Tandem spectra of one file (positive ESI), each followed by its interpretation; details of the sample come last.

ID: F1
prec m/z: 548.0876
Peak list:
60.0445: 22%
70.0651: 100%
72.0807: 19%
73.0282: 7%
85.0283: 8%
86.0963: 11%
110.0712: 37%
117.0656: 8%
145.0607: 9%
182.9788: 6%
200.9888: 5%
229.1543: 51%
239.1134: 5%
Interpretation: Small ions: 145.0607 C5H9N2O3+, 117.0656 C4H9N2O2+, 110.0712 C5H8N3+, 86.0963 C5H12N+, 85.0283 C4H5O2+, 73.0282 C3H5O2+, 72.0807 C4H10N+, 70.0651 C4H8N+, 60.0445 C2H6NO+. Often a marker: 110.0712 (histidine immonium), 70.0651 (proline immonium); isomers are possible. Retention time: 3.8 min.

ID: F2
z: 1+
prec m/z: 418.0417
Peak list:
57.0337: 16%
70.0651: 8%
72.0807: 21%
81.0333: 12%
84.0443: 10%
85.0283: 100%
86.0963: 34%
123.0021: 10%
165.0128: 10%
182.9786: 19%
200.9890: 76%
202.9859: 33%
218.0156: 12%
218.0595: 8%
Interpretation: Small ions: 86.0963 C5H12N+, 85.0283 C4H5O2+, 84.0443 C4H6NO+, 81.0333 C5H5O+, 72.0807 C4H10N+, 70.0651 C4H8N+, 57.0337 C3H5O+. Often a marker: 86.0963 (leucine or isoleucine immonium); isomers are possible. Retention time: 3.8 min.

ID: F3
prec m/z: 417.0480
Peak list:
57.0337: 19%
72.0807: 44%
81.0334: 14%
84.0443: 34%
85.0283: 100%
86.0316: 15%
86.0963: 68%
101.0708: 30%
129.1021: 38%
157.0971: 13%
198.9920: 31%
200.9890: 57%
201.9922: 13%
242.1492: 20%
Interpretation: Small ions: 157.0971 C7H13N2O2+, 129.1021 C6H13N2O+, 101.0708 C4H9N2O+, 86.0963 C5H12N+, 85.0283 C4H5O2+, 84.0443 C4H6NO+, 81.0334 C5H5O+, 72.0807 C4H10N+, 57.0337 C3H5O+. Often a marker: 86.0963 (leucine or isoleucine immonium), 84.0443 (glutamate or glutamine fragment); isomers are possible. Retention time: 3.9 min.

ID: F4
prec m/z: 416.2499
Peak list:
57.0337: 20% [C3H5O+]
72.0807: 24% [C4H10N+]
81.0333: 13% [C5H5O+]
84.0443: 19% [C4H6NO+]
85.0283: 100% [C4H5O2+]
86.0963: 20% [C5H12N+]
101.0708: 16% [C4H9N2O+]
121.0050: 12%
129.1021: 20% [C6H13N2O+]
182.9784: 15%
198.9920: 39%
200.9890: 79% [C4HN4O6+]
218.0154: 14%
242.1492: 16% [C11H20N3O3+]
Interpretation: C18H34N5O6+; most likely C18H33N5O6 as [M+H]+. No structure assigned. A better scan would help confirm this. Estimated probability 0.88. Retention time: 3.9 min.

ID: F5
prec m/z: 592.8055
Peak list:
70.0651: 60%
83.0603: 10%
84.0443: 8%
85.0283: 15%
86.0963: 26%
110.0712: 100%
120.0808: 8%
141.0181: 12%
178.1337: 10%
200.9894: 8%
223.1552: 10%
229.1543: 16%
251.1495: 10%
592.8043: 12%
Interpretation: Small ions: 141.0181 C6H5O4+, 120.0808 C8H10N+, 110.0712 C5H8N3+, 86.0963 C5H12N+, 85.0283 C4H5O2+, 84.0443 C4H6NO+, 83.0603 C4H7N2+, 70.0651 C4H8N+. Often a marker: 110.0712 (histidine immonium), 86.0963 (leucine or isoleucine immonium), 70.0651 (proline immonium); isomers are possible. Retention time: 3.9 min.

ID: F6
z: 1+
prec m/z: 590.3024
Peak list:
70.0651: 17% [C4H8N+]
74.0599: 21% [C3H8NO+]
84.0443: 22% [C4H6NO+]
86.0963: 100% [C5H12N+]
101.0708: 22% [C4H9N2O+]
102.0548: 12% [C4H8NO2+]
132.1018: 30% [C6H14NO2+]
142.1226: 13% [C8H16NO+]
187.1439: 87% [C9H19N2O2+]
201.1230: 15% [C9H17N2O3+]
215.1387: 37% [C10H19N2O3+]
344.1807: 13% [C15H26N3O6+]
358.1602: 22% [C15H24N3O7+]
376.1701: 16% [C15H26N3O8+]
Interpretation: Tentative composition C25H44N5O11+. This ion alone may not settle the call. Estimated probability 0.65. Retention time: 3.9 min.

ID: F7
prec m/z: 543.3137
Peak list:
70.0651: 100% [C4H8N+]
72.0807: 8% [C4H10N+]
84.0806: 6% [C5H10N+]
86.0963: 26% [C5H12N+]
120.0807: 7% [C8H10N+]
127.0864: 8% [C6H11N2O+]
157.0971: 8% [C7H13N2O2+]
167.0813: 12% [C8H11N2O2+]
185.0920: 6% [C8H13N2O3+]
224.1028: 8% [C10H14N3O3+]
295.1396: 8% [C13H19N4O4+]
408.2232: 21% [C19H30N5O5+]
415.2541: 8% [C19H35N4O6+]
426.2332: 10% [C19H32N5O6+]
Interpretation: C24H43N6O8+; most likely C24H42N6O8 as [M+H]+. No structure assigned. A better scan would help confirm this. Estimated probability 0.87. Retention time: 3.9 min.

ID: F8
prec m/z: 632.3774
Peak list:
70.0650: 100% [C4H8N+]
72.0807: 18% [C4H10N+]
84.0443: 17% [C4H6NO+]
84.0806: 44% [C5H10N+]
86.0963: 48% [C5H12N+]
102.0548: 10% [C4H8NO2+]
110.0711: 18% [C5H8N3+]
120.0807: 29% [C8H10N+]
129.1020: 23% [C6H13N2O+]
130.0498: 15% [C5H8NO3+]
147.0762: 21% [C5H11N2O3+]
217.1332: 21% [C13H17N2O+]
391.1963: 27% [C19H27N4O5+]
632.3756: 38% [precursor]
Interpretation: C31H50N7O7+; most likely C31H49N7O7 as [M+H]+. No structure assigned. Class: Polypeptides. A better scan would help confirm this. Estimated probability 0.82. Retention time: 4.0 min.

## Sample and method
Organism: Mus musculus
Acquired on: Q Exactive
Preparation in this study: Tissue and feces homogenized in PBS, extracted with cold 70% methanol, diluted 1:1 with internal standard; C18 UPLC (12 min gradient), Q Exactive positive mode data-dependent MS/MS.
This injection: extract: 70% methanol; material: cecum
Study: BAAT knockout mouse metabolome
Tags: Mouse, bile acid, BAAT
